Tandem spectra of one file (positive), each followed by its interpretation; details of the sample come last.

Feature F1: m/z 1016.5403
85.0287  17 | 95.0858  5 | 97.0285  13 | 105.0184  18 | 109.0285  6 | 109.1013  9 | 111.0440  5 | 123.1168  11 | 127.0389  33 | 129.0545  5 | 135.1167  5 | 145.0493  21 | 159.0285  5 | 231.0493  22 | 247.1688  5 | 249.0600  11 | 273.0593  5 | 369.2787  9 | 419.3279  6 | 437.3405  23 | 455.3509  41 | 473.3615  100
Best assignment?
Likely formula C50H78O20 ([M+NH4]+, ion C50H82NO20+). (p = 0.78). Retention time: 7.1 min.
Peaks:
85.0287 C4H5O2+
95.0858 C7H11+
97.0285 C5H5O2+
105.0184 C3H5O4+
109.0285 C6H5O2+
109.1013 C8H13+
111.0440 C6H7O2+
123.1168 C9H15+
127.0389 C6H7O3+
129.0545 C6H9O3+
135.1167 C10H15+
145.0493 C6H9O4+
159.0285 C6H7O5+
231.0493 C9H11O7+
247.1688 C16H23O2+
249.0600 C9H13O8+
273.0593 C11H13O8+
369.2787 C25H37O2+
437.3405 C30H45O2+
455.3509 C30H47O3+
473.3615 C30H49O4+

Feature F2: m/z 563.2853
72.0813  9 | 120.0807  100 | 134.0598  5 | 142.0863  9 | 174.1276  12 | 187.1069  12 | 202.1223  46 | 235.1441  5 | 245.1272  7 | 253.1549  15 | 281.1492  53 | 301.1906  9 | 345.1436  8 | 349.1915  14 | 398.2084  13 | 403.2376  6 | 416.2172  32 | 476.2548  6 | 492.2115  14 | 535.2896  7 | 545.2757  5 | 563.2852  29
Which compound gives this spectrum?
Best ion formula, uncertain: C31H39N4O6+. (p = 0.58). Retention time: 7.1 min.
Peaks:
72.0813 C4H10N+
120.0807 C8H10N+
134.0598 C8H8NO+
142.0863 C7H12NO2+
174.1276 C12H16N+
187.1069 C8H15N2O3+
202.1223 C13H16NO+
235.1441 C13H19N2O2+
253.1549 C13H21N2O3+
281.1492 C14H21N2O4+
301.1906 C18H25N2O2+
345.1436 C18H21N2O5+
349.1915 C22H25N2O2+
398.2084 C22H28N3O4+ (C9H11NO2 lost)
403.2376 C26H31N2O2+ (C5H8N2O4 lost)
416.2172 C22H30N3O5+ (C9H9NO lost)
476.2548 C28H34N3O4+ (C3H5NO2 lost)
492.2115 C27H30N3O6+ (C4H9N lost)
535.2896 C30H39N4O5+ (CO lost)
545.2757 C31H37N4O5+ (H2O lost)
563.2852 C31H39N4O6+ (precursor)

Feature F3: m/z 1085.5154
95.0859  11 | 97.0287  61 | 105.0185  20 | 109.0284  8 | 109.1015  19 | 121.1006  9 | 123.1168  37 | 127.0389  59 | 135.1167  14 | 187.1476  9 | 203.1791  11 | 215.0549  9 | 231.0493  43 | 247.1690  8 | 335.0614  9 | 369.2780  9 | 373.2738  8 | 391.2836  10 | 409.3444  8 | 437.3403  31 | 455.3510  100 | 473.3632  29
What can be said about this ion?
Likely formula C53H80O23 ([M+H]+, ion C53H81O23+). (p = 0.79). Retention time: 7.1 min.
Peaks:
95.0859 C7H11+
97.0287 C5H5O2+
105.0185 C3H5O4+
109.0284 C6H5O2+
109.1015 C8H13+
121.1006 C9H13+
123.1168 C9H15+
127.0389 C6H7O3+
135.1167 C10H15+
187.1476 C14H19+
203.1791 C15H23+
215.0549 C9H11O6+
231.0493 C9H11O7+
247.1690 C16H23O2+
335.0614 C12H15O11+
369.2780 C25H37O2+
373.2738 C24H37O3+
391.2836 C24H39O4+
437.3403 C30H45O2+
455.3510 C30H47O3+
473.3632 C30H49O4+

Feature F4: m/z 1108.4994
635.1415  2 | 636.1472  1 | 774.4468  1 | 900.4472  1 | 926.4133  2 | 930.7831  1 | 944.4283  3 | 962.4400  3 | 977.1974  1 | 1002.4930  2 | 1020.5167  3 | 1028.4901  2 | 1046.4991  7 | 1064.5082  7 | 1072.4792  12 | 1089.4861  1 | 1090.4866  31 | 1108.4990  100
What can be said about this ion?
Precursor loses H2O to 1090.4866, 2 H2O to 1072.4792, CO2 to 1064.5082, C6H10O4 to 962.4400. Retention time: 7.1 min.

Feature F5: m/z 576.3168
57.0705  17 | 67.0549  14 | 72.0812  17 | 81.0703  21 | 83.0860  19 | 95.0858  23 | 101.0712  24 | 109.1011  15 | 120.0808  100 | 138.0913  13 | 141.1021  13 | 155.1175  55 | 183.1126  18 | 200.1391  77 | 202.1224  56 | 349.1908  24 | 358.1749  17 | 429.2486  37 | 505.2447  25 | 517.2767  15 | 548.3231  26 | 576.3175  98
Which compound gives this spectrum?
Precursor loses CO to 548.3231. Small ions: 120.0808 C8H10N+, 109.1011 C8H13+, 101.0712 C4H9N2O+, 95.0858 C7H11+, 83.0860 C6H11+, 81.0703 C6H9+, 72.0812 C4H10N+, 67.0549 C5H7+, 57.0705 C4H9+. Retention time: 7.3 min.

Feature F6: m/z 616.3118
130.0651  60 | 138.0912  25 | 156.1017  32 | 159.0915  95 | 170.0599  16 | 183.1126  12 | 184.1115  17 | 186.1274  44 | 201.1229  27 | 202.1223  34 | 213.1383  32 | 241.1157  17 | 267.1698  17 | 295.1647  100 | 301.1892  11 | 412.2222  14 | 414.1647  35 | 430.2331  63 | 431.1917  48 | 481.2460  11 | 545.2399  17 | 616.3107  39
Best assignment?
Small ions: 159.0915 C10H11N2+, 130.0651 C9H8N+. Tentative formulas, best first: C34H42N5O6+, score 0.16. Retention time: 7.4 min.

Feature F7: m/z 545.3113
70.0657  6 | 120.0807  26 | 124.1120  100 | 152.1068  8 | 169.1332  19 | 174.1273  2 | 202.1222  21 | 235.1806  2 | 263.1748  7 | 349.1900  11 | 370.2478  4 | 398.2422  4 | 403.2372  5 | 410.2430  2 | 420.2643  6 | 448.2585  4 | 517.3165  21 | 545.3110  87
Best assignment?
Precursor loses CO to 517.3165. Small ions: 124.1120 C8H14N+, 120.0807 C8H10N+, 70.0657 C4H8N+. Retention time: 7.5 min.

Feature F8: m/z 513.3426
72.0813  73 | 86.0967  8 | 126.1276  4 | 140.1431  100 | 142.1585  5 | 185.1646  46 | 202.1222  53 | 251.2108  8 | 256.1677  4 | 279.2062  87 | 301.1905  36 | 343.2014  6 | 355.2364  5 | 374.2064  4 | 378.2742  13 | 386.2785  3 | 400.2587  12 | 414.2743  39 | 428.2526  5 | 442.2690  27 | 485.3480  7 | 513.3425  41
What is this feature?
Small ions: 140.1431 C9H18N+, 86.0967 C5H12N+, 72.0813 C4H10N+. Tentative formulas, best first: C29H45N4O4+, score 0.22. Retention time: 8.0 min.

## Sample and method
Sample origin: Ceanothus americanus
Instrument: Orbitrap Fusion
Setting: botanical garden, adult live plants
Material: leaf
Title: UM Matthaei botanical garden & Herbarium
Tags: Plant peptides
Repository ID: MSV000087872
